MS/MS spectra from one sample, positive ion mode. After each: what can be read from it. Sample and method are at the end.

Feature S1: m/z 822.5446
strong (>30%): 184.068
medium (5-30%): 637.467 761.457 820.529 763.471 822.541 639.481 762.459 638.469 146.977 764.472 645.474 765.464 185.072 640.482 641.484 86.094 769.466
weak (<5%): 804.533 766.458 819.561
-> Neutral losses: C3H9N to 763.471. Small ions: 86.094 C5H12N+. Retention time: 538 s.

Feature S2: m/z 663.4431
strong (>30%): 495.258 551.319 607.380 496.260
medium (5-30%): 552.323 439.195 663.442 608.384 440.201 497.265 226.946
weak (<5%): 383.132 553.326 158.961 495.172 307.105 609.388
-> Ion formula probably C42H64O4P+. This scan alone may not settle the call. Some main peaks are unassigned, so the spectrum may be mixed. Retention time: 681 s.

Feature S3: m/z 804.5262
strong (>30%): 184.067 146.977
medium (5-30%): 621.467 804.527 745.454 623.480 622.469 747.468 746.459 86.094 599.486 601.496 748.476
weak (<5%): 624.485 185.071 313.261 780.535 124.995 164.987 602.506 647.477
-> Ion formula probably C44H80KNO7P+. This ion alone may not settle the call. Retention time: 578 s.

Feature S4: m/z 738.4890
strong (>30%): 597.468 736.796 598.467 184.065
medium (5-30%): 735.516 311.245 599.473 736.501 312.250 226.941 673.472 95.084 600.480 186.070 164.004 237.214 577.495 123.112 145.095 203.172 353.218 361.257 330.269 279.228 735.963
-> Neutral losses: C2H8NO4P to 597.468. Small ions: 145.095 C6H13N2O2+. Retention time: 584 s.

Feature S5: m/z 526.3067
strong (>30%): 184.071 341.302 [C21H41O3+ (loss of C3H8NO6P)] 342.307
medium (5-30%): 104.105 [C5H14NO+] 524.370 155.009 [C3H8O5P+] 523.316 185.073 173.021 98.984 [H4O4P+] 341.246 [C23H33O2+ (loss of CH16NO7P)]
weak (<5%): 354.296 [C21H40NO3+ (loss of C3H9O6P)] 86.098 95.083 [C7H11+]
-> A weak lead: LPS 18:0, C24H48NO9P, [M+H]+. Estimated probability 0.57. Retention time: 440 s.

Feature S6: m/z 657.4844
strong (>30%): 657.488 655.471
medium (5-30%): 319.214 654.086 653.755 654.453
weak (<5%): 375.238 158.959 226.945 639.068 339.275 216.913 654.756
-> Ion formula probably C39H68NaO6+. What was isolated is the M+2 isotope of that ion. Retention time: 617 s.

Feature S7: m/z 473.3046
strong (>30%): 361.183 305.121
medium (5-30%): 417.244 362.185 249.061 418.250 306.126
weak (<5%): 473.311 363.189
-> Ranked ion formulas (unconfirmed): C23H46NaO8+ (score 0.08, explains 84%). Neutral losses: C4H8 to 417.244. Retention time: 554 s.

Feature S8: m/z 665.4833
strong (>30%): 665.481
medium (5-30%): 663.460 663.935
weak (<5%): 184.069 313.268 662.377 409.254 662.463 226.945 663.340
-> Ion formula probably C34H70N2O8P+. Retention time: 534 s.

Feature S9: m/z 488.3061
strong (>30%): 445.265 [C21H43NaO6P+ (loss of C2H5N)] 176.990 [C3H7NaO5P+]
medium (5-30%): 446.270 488.310 [C23H48NNaO6P+ (precursor)] 427.258 [C21H41NaO5P+ (loss of C2H7NO)] 447.268 365.300 [C21H42NaO3+ (loss of C2H6NO3P)] 145.100 [C11H13+]
weak (<5%): 194.999 120.964 184.073 145.995 172.952 185.130 448.278 124.998
-> Likely the lipid LPE O-18:1 (C23H48NO6P, [M+Na]+). Estimated probability 0.71. Retention time: 432 s.

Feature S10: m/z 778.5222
strong (>30%): 184.070
medium (5-30%): 146.979 778.524 [C42H78NNaO8P+ (precursor)] 719.452 [C39H69NaO8P+ (loss of C3H9N)] 595.462 573.479 185.073
weak (<5%): 596.462 720.453 86.095 721.448
-> Ion formula probably C42H78NNaO8P+. Likely class: Glycerophospholipids. Estimated probability 0.87. Retention time: 502 s.

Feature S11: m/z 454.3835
strong (>30%): 454.384 [C27H52NO4+ (precursor)] 85.027 [C4H5O2+]
medium (5-30%): 144.100 [C7H14NO2+] 395.312 [C24H43O4+ (loss of C3H9N)] 86.030
weak (<5%): 337.201 95.084 [C7H11+] 325.232 184.070 339.244 83.085 125.000 81.070 275.273 283.179 293.280 162.109 311.214 145.103
-> A weak lead: CAR 20:1, C27H52NO4, [M]+. Estimated probability 0.60. Retention time: 455 s.

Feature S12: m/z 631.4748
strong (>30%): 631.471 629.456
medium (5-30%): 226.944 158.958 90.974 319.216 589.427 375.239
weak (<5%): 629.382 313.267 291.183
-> Ion formula probably C37H66NaO6+. What was isolated is the M+2 isotope of that ion. Retention time: 615 s.

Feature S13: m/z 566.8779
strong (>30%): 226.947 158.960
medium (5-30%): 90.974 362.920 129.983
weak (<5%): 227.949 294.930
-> Likely inorganic or metal-containing ion. Estimated probability 0.80. Retention time: 678 s.

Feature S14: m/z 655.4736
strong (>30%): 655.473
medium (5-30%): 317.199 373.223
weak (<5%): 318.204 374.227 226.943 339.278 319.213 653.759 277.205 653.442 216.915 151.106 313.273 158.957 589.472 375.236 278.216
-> Ranked ion formulas (unconfirmed): C34H69N2NaO6P+ (score 0.14, explains 86%). Small ions: 151.106 C5H15N2O3+. Retention time: 623 s.

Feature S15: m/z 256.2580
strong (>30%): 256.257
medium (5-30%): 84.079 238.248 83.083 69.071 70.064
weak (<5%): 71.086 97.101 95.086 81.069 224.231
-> Neutral losses: H2O to 238.248, CH4O to 224.231. Retention time: 520 s.

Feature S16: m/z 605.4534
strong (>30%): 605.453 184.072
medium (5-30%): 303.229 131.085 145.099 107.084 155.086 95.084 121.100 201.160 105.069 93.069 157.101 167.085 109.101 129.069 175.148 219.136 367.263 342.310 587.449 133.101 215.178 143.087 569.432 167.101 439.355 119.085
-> The ion at 303.229 would be the monomer if this is a proton-bound dimer. Ranked ion formulas (unconfirmed): C40H61O4+ (score 0.32, explains 96%). Neutral losses: 2 H2O to 569.432. Small ions: 133.101 C10H13+, 131.085 C10H11+, 119.085 C9H11+, 109.101 C8H13+, 105.069 C8H9+. Retention time: 405 s.

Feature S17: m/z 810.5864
strong (>30%): 184.069
medium (5-30%): 629.465 753.456 146.979 810.585 [C44H86NNaO8P+ (precursor)] 751.514 [C41H77NaO8P+ (loss of C3H9N)] 630.469 627.521 754.459 86.095 [C5H12N+] 605.540 185.073 752.514 [C40H76NNaO8P+ (loss of C4H10)]
weak (<5%): 628.525 808.568 606.545 807.555 631.473 625.434 751.437 164.989
-> Ion formula probably C44H86NNaO8P+. This scan alone may not settle the call. Estimated probability 0.71. Retention time: 501 s.

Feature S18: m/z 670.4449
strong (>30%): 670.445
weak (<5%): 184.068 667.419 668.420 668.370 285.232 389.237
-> Ion formula probably C36H65NO8P+. This scan alone may not settle the call. Retention time: 524 s.

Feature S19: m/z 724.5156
strong (>30%): 361.267 [C21H38NaO3+] 542.481 666.471 184.069
medium (5-30%): 362.270 364.254 543.484 667.474 279.261 [C17H36NaO+] 146.978 266.279 583.495 203.175 121.098 721.459 119.082 721.959 330.273 [C20H37NNaO+] 95.083 133.099 280.265 86.095 [C5H12N+] 269.221
weak (<5%): 438.289 668.477 584.505 129.052 131.083
-> Ion formula probably C39H76NNaO7P+. This ion alone may not settle the call. Estimated probability 0.52. Retention time: 510 s.

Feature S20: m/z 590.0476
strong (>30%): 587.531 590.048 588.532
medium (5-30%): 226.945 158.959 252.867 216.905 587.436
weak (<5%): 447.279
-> Likely inorganic or metal-containing ion. This scan alone may not settle the call. Estimated probability 0.76. Retention time: 615 s.

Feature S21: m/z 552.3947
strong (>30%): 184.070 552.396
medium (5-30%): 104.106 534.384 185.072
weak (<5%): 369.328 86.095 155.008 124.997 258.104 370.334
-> Ion formula C28H59NO7P+; adduct and structure open. Retention time: 462 s.

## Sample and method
Species: Mus musculus
MS platform: impact
Preparation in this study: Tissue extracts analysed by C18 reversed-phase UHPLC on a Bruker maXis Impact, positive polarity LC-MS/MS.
Sample: method: C18 RP-UHPLC positive maXis Impact; material: uterus
Accession: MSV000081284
